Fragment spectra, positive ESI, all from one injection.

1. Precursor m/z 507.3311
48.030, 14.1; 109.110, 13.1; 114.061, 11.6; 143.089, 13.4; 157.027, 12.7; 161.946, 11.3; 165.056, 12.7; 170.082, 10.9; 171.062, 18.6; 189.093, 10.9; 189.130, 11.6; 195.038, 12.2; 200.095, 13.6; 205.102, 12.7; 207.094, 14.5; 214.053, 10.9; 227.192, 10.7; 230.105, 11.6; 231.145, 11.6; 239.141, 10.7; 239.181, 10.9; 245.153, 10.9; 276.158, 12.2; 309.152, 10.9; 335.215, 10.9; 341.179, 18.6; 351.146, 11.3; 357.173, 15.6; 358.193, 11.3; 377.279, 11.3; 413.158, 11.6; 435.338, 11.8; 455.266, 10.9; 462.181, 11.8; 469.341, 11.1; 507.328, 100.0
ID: Best ion formula, uncertain: C29H47O7+. This scan alone may not settle the call. Some main peaks are unassigned, so the spectrum may be mixed. Retention 6.3 min.

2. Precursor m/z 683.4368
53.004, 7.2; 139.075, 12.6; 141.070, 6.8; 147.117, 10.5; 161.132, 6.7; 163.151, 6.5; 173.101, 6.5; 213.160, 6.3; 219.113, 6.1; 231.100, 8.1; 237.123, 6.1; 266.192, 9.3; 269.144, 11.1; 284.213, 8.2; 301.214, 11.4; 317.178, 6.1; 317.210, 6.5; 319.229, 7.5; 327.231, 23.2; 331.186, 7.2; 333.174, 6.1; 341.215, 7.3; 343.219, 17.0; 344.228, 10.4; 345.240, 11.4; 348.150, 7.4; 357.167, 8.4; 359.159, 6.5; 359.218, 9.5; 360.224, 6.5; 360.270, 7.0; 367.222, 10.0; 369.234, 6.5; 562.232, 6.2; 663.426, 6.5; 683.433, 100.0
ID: Best ion formula, uncertain: C35H64NaO11+. This ion alone may not settle the call. Confidence 0.62. Retention 6.2 min.
Peaks: 53.004 C3HO+ | 139.075 C8H11O2+ | 141.070 C11H9+ | 147.117 C11H15+ | 161.132 C12H17+ | 317.178 C19H25O4+ | 319.229 C20H31O3+ | 331.186 C18H28NaO4+ | 341.215 C15H33O8+ | 683.433 C35H64NaO11+ (precursor)

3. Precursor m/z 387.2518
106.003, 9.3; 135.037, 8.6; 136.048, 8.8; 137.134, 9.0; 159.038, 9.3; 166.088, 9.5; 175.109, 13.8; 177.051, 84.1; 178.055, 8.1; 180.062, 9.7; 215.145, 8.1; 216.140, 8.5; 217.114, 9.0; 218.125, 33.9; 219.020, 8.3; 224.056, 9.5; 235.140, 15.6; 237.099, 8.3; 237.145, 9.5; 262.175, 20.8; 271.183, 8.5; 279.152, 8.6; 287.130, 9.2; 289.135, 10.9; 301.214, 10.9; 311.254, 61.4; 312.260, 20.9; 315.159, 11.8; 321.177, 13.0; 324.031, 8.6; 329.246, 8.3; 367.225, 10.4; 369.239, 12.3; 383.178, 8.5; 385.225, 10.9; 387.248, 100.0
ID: Tentatively Ciprostene (calcium salt), CCCCCC(O)C=CC1C(O)CC2(C)CC(=CCCCC(=O)O)CC12 (C22H36O4, [M+Na]+). Retention 6.9 min.

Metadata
Organism: Cyanobacteria
Acquired on: maXis
Preparation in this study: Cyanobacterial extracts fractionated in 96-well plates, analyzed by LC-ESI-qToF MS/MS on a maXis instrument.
Method: LC-ESI-qToF MS/MS, maXis
Dataset: Cyanobacteria
